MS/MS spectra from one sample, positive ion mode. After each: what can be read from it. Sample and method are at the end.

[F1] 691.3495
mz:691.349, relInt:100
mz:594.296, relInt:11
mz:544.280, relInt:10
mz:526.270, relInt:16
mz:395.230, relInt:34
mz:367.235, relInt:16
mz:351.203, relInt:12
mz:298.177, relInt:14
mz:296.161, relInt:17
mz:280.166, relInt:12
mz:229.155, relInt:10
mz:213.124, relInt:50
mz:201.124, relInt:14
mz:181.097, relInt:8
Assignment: Tentative composition C33H51N6O8S+. Retention 3.4 min.
Assigned peaks: 691.349 C33H51N6O8S+ precursor | 594.296 C28H44N5O7S+ | 395.230 C19H31N4O5+ | 367.235 C18H31N4O4+ | 351.203 C17H27N4O4+ | 298.177 C14H24N3O4+ | 296.161 C14H22N3O4+ | 280.166 C14H22N3O3+ | 229.155 C11H21N2O3+ | 213.124 C10H17N2O3+ | 201.124 C9H17N2O3+ | 181.097 C9H13N2O2+

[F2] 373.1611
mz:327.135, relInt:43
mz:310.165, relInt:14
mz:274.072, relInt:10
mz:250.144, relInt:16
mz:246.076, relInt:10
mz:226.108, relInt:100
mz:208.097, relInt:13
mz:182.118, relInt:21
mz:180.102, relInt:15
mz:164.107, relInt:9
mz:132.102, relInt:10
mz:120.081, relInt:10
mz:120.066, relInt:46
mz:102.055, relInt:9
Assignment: Likely formula C16H24N2O8 ([M+H]+, ion C16H25N2O8+). Retention 3.5 min.
Assigned peaks: 274.072 C14H12NO5+ | 250.144 C14H20NO3+ | 246.076 C13H12NO4+ | 226.108 C11H16NO4+ | 208.097 C11H14NO3+ | 182.118 C10H16NO2+ | 180.102 C10H14NO2+ | 164.107 C10H14NO+ | 132.102 C6H14NO2+ | 102.055 C4H8NO2+

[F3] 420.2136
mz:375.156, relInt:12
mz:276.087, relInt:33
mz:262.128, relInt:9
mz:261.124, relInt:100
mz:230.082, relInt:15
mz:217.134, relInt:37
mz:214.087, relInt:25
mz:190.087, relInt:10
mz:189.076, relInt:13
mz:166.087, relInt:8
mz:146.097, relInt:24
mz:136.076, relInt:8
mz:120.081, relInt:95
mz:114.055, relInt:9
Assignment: Likely formula C21H29N3O6 ([M+H]+, ion C21H30N3O6+). This scan alone may not settle the call. Retention 3.4 min.
Assigned peaks: 375.156 C19H23N2O6+ | 276.087 C14H14NO5+ | 261.124 C14H17N2O3+ | 230.082 C13H12NO3+ | 217.134 C13H17N2O+ | 214.087 C13H12NO2+ | 190.087 C11H12NO2+ | 189.076 C8H13O5+ | 166.087 C9H12NO2+ | 146.097 C10H12N+ | 114.055 C5H8NO2+

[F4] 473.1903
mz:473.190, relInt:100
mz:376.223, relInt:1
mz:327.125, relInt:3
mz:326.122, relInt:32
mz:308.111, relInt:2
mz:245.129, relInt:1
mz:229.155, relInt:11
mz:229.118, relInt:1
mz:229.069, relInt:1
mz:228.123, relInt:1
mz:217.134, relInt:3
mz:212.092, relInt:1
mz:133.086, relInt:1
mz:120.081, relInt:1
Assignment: Likely formula C22H30N2O8 ([M+Na]+, ion C22H30N2NaO8+). This ion alone may not settle the call. Retention 3.5 min.
Assigned peaks: 473.190 C22H30N2NaO8+ precursor | 326.122 C13H21NNaO7+ | 308.111 C13H19NNaO6+ | 245.129 C14H17N2O2+ | 229.155 C11H21N2O3+ | 217.134 C13H17N2O+

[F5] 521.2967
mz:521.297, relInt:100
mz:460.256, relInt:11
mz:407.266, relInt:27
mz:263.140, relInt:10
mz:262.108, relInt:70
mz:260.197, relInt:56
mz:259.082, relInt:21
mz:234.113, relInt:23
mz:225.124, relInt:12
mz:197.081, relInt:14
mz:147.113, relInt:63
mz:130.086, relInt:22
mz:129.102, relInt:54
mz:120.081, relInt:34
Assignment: Likely formula C26H40N4O7 ([M+H]+, ion C26H41N4O7+). Retention 3.4 min.
Assigned peaks: 521.297 C26H41N4O7+ precursor | 460.256 C25H36N2O6+• | 407.266 C21H35N4O4+ | 263.140 C14H19N2O3+ | 262.108 C14H16NO4+ | 260.197 C12H26N3O3+ | 234.113 C13H16NO3+ | 225.124 C11H17N2O3+ | 197.081 C10H13O4+ | 147.113 C6H15N2O2+ | 130.086 C6H12NO2+

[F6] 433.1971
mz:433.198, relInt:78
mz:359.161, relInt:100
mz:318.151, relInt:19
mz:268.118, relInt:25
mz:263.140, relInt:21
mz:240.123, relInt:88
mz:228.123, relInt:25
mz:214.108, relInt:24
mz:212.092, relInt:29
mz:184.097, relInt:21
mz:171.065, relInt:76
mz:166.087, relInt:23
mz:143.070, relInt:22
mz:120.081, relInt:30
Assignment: Likely formula C22H28N2O7 ([M+H]+, ion C22H29N2O7+). Retention 3.5 min.
Assigned peaks: 433.198 C22H29N2O7+ precursor | 359.161 C19H23N2O5+ | 268.118 C13H18NO5+ | 263.140 C14H19N2O3+ | 240.123 C12H18NO4+ | 228.123 C11H18NO4+ | 214.108 C10H16NO4+ | 212.092 C10H14NO4+ | 184.097 C9H14NO3+ | 171.065 C8H11O4+ | 166.087 C9H12NO2+ | 143.070 C7H11O3+

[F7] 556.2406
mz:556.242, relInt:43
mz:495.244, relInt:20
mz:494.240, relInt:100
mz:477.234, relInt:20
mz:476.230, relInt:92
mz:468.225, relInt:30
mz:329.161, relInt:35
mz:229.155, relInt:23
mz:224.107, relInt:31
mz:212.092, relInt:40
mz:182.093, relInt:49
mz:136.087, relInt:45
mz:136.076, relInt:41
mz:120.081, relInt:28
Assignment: Likely formula C27H33N5O8 ([M+H]+, ion C27H34N5O8+). This scan alone may not settle the call. Retention 3.4 min.
Assigned peaks: 556.242 C27H34N5O8+ precursor | 494.240 C26H32N5O5+ | 468.225 C24H30N5O5+ | 329.161 C17H21N4O3+ | 229.155 C11H21N2O3+ | 224.107 C15H14NO+ | 212.092 C10H14NO4+ | 182.093 C8H12N3O2+

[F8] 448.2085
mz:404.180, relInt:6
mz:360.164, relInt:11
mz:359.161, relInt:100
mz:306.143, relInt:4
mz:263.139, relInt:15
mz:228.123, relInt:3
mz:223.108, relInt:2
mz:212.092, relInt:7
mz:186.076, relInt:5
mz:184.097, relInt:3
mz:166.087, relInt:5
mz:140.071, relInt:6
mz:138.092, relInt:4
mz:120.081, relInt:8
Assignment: Likely formula C22H29N3O7 ([M+H]+, ion C22H30N3O7+). Retention 3.4 min.
Assigned peaks: 359.161 C19H23N2O5+ | 263.139 C14H19N2O3+ | 212.092 C10H14NO4+ | 186.076 C8H12NO4+ | 166.087 C9H12NO2+ | 140.071 C7H10NO2+

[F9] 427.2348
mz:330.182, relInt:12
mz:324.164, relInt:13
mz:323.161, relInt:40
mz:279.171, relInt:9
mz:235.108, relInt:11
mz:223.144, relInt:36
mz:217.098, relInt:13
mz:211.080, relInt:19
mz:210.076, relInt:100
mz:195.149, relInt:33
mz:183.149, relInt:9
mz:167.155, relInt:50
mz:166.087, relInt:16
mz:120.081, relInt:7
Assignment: Likely formula C23H30N4O4 ([M+H]+, ion C23H31N4O4+). This scan alone may not settle the call. Retention 3.4 min.
Assigned peaks: 330.182 C18H24N3O3+ | 279.171 C15H23N2O3+ | 235.108 C12H15N2O3+ | 223.144 C12H19N2O2+ | 217.098 C12H13N2O2+ | 210.076 C10H12NO4+ | 195.149 C11H19N2O+ | 183.149 C10H19N2O+ | 167.155 C10H19N2+ | 166.087 C9H12NO2+

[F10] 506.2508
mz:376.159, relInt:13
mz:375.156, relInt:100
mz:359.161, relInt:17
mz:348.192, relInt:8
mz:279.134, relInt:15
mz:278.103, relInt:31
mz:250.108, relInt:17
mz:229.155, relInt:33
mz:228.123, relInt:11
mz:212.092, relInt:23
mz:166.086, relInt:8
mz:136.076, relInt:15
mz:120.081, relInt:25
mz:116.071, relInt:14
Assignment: Tentative composition C25H36N3O8+. This scan alone may not settle the call. Retention 3.5 min.
Assigned peaks: 375.156 C19H23N2O6+ | 359.161 C19H23N2O5+ | 348.192 C18H26N3O4+ | 279.134 C14H19N2O4+ | 278.103 C14H16NO5+ | 250.108 C13H16NO4+ | 229.155 C11H21N2O3+ | 228.123 C11H18NO4+ | 212.092 C10H14NO4+ | 166.086 C9H12NO2+ | 116.071 C5H10NO2+

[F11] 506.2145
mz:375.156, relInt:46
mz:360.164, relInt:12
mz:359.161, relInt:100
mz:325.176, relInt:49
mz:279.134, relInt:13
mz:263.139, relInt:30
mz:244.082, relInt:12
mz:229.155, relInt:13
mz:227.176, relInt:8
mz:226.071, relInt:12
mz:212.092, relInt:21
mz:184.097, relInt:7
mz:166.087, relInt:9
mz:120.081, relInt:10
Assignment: Tentative composition C24H32N3O9+. Retention 3.4 min.
Assigned peaks: 375.156 C19H23N2O6+ | 359.161 C19H23N2O5+ | 325.176 C16H25N2O5+ | 279.134 C14H19N2O4+ | 263.139 C14H19N2O3+ | 244.082 C10H14NO6+ | 229.155 C11H21N2O3+ | 227.176 C12H23N2O2+ | 226.071 C10H12NO5+ | 212.092 C10H14NO4+ | 184.097 C9H14NO3+ | 166.087 C9H12NO2+

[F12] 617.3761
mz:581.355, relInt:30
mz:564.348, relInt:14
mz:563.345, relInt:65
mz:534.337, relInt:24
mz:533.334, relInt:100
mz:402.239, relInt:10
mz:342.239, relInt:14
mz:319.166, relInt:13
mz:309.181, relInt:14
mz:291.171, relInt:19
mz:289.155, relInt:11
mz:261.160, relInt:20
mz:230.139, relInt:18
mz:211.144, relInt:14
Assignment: Losses from the precursor: 2 H2O to 581.355, 3 H2O to 563.345. Formula: undetermined. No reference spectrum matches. Retention 3.5 min.

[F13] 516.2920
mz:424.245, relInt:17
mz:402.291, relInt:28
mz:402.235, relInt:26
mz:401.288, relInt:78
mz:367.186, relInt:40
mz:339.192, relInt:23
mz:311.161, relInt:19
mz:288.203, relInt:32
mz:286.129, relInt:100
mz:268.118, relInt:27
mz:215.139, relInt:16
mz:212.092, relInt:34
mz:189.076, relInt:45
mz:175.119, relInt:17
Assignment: Likely formula C24H41N3O9 ([M+H]+, ion C24H42N3O9+). Retention 3.5 min.
Assigned peaks: 424.245 C21H34N3O6+ | 402.235 C19H34N2O7+• | 367.186 C18H27N2O6+ | 339.192 C17H27N2O5+ | 311.161 C15H23N2O5+ | 286.129 C13H20NO6+ | 268.118 C13H18NO5+ | 215.139 C10H19N2O3+ | 212.092 C10H14NO4+ | 189.076 C8H13O5+

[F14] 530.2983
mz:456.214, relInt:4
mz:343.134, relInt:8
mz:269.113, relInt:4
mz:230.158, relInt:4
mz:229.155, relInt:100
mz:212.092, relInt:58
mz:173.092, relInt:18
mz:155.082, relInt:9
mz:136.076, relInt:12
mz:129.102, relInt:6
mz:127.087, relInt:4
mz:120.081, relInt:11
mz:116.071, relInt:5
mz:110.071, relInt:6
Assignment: [M+H]+ of C27H39N5O6; a weak lead is CCC(C)C(NC(=O)C1CCCN1C(=O)C(Cc1ccccc1)NC(=O)C1CCCN1C(=O)CN)C(=O)O or something close to it. Retention 3.5 min.
Assigned peaks: 456.214 C24H30N3O6+ | 269.113 C12H17N2O5+ | 229.155 C11H21N2O3+ | 212.092 C10H14NO4+ | 173.092 C7H13N2O3+ | 155.082 C7H11N2O2+ | 127.087 C6H11N2O+ | 116.071 C5H10NO2+ | 110.071 C5H8N3+

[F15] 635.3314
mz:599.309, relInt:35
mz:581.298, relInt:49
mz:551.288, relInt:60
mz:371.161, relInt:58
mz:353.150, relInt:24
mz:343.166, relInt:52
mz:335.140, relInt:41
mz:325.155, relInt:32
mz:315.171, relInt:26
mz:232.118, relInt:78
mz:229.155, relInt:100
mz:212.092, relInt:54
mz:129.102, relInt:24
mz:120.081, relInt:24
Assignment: Losses from the precursor: 2 H2O to 599.309. Formula: undetermined. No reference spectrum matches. Retention 3.4 min.

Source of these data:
Source: Rhizobacter sp. OV335
Instrument: Q Exactive
Preparation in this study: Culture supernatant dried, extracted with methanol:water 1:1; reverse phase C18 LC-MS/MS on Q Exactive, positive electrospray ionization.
This injection: method: C18 reverse phase, positive mode, Q Exactive; medium: R2A; extract: methanol-water (1:1); material: culture supernatant; strain: Rhizobacter sp. OV335
Title: Populus trees 153 microbial isolates
